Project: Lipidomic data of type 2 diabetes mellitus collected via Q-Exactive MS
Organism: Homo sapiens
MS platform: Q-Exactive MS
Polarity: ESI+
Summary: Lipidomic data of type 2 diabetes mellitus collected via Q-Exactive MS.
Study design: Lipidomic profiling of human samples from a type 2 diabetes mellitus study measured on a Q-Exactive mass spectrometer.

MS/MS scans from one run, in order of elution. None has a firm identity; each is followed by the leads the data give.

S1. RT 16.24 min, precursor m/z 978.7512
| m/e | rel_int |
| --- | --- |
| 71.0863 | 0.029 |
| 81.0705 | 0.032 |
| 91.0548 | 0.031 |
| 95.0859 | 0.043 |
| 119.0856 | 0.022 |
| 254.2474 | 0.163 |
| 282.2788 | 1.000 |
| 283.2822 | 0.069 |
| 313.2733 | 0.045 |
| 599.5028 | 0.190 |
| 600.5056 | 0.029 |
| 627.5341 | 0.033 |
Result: Tentative composition C57H105NO9P+.

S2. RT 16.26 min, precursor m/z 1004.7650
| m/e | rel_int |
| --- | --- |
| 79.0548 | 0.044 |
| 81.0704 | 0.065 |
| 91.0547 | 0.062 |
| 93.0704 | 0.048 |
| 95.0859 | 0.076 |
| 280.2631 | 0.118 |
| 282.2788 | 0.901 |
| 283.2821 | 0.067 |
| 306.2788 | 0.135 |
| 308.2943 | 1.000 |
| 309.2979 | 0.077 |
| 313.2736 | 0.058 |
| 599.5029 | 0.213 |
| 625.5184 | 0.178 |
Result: Tentative composition C59H107NO9P+.

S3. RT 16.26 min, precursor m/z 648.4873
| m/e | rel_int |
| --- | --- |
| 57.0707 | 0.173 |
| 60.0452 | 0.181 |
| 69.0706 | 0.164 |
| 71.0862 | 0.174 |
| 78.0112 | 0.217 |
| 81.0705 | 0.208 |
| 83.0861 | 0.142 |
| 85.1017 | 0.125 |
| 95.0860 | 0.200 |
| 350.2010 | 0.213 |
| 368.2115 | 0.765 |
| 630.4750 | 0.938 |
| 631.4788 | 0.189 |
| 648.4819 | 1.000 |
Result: By mass alone: 95.0860 C7H11+, 85.1017 C6H13+, 83.0861 C6H11+, 81.0705 C6H9+, 71.0862 C5H11+, 69.0706 C5H9+. No confident formula. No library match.

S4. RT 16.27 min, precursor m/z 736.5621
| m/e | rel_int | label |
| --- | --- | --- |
| 67.0549 | 0.031 |  |
| 92.0190 | 0.031 |  |
| 95.0497 | 0.045 | C6H7O+ |
| 105.0338 | 1.000 | C7H5O+ |
| 106.0369 | 0.025 |  |
| 146.0600 | 0.026 |  |
| 184.0734 | 0.049 |  |
| 278.2467 | 0.042 | C16H33NNaO+ |
| 280.2635 | 0.032 |  |
| 438.2766 | 0.599 | C22H42NNaO4P+ |
| 439.2790 | 0.044 |  |
| 456.2881 | 0.124 | C24H43NO5P+ |
| 718.5541 | 0.062 | C41H78NNaO5P+ (H2O lost) |
| 736.5625 | 0.052 | C41H80NNaO6P+ precursor |
Result: Tentative composition C41H80NNaO6P+. This ion alone may not settle the call. (p = 0.56)

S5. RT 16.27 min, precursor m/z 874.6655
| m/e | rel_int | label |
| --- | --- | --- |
| 67.0550 | 0.089 | C5H7+ |
| 71.0737 | 0.074 |  |
| 71.0862 | 0.444 | C5H11+ |
| 79.0548 | 0.074 | C6H7+ |
| 85.1017 | 0.282 | C6H13+ |
| 86.0969 | 0.685 | C5H12N+ |
| 93.0704 | 0.086 | C7H9+ |
| 116.9683 | 0.108 |  |
| 146.9816 | 0.752 | C2H5NaO4P+ |
| 184.0735 | 0.184 |  |
| 195.0357 | 0.199 |  |
| 691.6005 | 0.202 |  |
| 815.5915 | 0.356 |  |
| 874.6653 | 1.000 | C50H94NNaO7P+ precursor |
Result: Tentative composition C50H94NNaO7P+. (p = 0.50)

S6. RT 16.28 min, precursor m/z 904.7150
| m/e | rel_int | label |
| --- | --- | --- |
| 86.0969 | 0.182 | C5H12N+ |
| 124.9998 | 0.109 | C2H6O4P+ |
| 184.0731 | 1.000 | C5H15NO4P+ |
| 185.0766 | 0.022 |  |
| 904.7145 | 0.119 | C54H99NO7P+ precursor |
Result: Likely formula C54H98NO7P ([M+H]+, ion C54H99NO7P+). (p = 0.88)

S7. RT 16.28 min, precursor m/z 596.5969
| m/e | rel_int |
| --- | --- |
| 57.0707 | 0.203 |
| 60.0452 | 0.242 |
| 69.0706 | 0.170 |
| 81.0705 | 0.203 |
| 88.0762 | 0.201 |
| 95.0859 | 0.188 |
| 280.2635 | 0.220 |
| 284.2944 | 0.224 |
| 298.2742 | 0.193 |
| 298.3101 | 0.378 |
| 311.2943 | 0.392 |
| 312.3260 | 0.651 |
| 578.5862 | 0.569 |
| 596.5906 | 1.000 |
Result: By mass alone: 95.0859 C7H11+, 88.0762 C4H10NO+, 81.0705 C6H9+, 69.0706 C5H9+. No confident formula. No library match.

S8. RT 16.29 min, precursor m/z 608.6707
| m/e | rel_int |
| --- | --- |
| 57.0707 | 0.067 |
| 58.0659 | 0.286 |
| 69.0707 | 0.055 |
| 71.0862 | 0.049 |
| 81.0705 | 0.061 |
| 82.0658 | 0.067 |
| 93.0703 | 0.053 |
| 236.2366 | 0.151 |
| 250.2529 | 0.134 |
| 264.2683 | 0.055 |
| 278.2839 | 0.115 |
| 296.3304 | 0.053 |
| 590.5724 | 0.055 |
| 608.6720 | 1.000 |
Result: By mass alone: 93.0703 C7H9+, 82.0658 C5H8N+, 81.0705 C6H9+, 71.0862 C5H11+. No confident formula. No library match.

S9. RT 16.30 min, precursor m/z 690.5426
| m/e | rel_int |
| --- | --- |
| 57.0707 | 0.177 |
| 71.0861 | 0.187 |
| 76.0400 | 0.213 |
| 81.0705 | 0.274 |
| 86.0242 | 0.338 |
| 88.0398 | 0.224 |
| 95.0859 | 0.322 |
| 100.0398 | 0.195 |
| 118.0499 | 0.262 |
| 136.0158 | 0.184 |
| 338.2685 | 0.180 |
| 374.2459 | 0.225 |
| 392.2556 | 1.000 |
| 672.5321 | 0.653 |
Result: By mass alone: 118.0499 C4H8NO3+, 100.0398 C4H6NO2+, 95.0859 C7H11+, 88.0398 C3H6NO2+, 86.0242 C3H4NO2+, 81.0705 C6H9+, 76.0400 C2H6NO2+, 71.0861 C5H11+. No confident formula. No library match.

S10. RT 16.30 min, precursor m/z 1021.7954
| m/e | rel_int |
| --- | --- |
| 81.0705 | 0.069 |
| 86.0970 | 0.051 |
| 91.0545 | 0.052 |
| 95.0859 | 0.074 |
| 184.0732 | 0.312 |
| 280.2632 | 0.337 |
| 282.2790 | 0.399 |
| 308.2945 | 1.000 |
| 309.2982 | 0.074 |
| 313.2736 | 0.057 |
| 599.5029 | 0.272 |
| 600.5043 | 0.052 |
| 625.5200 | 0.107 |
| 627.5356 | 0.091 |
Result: By mass alone: 95.0859 C7H11+, 91.0545 C7H7+, 86.0970 C5H12N+, 81.0705 C6H9+. No confident formula. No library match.

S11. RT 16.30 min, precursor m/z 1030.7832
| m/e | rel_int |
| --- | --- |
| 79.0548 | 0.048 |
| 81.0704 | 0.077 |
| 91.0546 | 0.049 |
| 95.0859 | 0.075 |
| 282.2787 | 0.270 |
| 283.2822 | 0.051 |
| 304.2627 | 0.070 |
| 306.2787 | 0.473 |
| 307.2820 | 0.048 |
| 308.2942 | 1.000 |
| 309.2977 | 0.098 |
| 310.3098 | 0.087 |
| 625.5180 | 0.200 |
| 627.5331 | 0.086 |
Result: Tentative composition C61H109NO9P+.

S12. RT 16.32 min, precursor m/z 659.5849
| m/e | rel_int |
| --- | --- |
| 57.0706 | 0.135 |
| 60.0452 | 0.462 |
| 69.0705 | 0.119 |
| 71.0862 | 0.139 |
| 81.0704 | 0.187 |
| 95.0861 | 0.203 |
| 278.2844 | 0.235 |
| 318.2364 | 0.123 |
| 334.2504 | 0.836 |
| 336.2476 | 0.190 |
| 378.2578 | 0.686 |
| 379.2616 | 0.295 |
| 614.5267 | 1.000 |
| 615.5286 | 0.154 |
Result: By mass alone: 95.0861 C7H11+, 81.0704 C6H9+, 71.0862 C5H11+, 69.0705 C5H9+. No confident formula. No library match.

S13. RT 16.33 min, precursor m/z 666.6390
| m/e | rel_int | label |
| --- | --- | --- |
| 60.0452 | 1.000 | C2H6NO+ |
| 67.0550 | 0.115 | C5H7+ |
| 69.0706 | 0.180 | C5H9+ |
| 81.0705 | 0.144 | C6H9+ |
| 83.0861 | 0.152 | C6H11+ |
| 95.0860 | 0.187 | C7H11+ |
| 264.2682 | 0.495 |  |
| 282.2790 | 0.545 | C18H36NO+ |
| 300.2894 | 0.381 |  |
| 318.3001 | 0.126 | C18H40NO3+ |
| 630.6174 | 0.137 |  |
| 648.6282 | 0.839 |  |
| 649.6324 | 0.117 |  |
| 666.6388 | 0.761 | C42H84NO4+ precursor |
Result: A weak lead: Cer 42:1;O3, C42H83NO4, [M+H]+. (p = 0.54)

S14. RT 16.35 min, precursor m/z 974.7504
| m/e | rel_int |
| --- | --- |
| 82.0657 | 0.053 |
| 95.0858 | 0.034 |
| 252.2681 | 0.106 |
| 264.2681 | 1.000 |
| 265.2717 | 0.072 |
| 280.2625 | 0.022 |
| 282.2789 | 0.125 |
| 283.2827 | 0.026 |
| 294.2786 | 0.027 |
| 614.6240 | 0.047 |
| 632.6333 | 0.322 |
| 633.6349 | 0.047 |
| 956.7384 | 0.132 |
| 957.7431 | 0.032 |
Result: The ion is C54H104NO13+.

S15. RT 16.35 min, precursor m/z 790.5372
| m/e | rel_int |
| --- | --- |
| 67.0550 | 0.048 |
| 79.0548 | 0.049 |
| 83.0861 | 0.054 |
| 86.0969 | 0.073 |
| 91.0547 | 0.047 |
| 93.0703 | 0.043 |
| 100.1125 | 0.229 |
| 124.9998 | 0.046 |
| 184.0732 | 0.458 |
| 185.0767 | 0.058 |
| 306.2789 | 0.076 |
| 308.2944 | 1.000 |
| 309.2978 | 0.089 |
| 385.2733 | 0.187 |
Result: The ion is C45H77NO8P+.
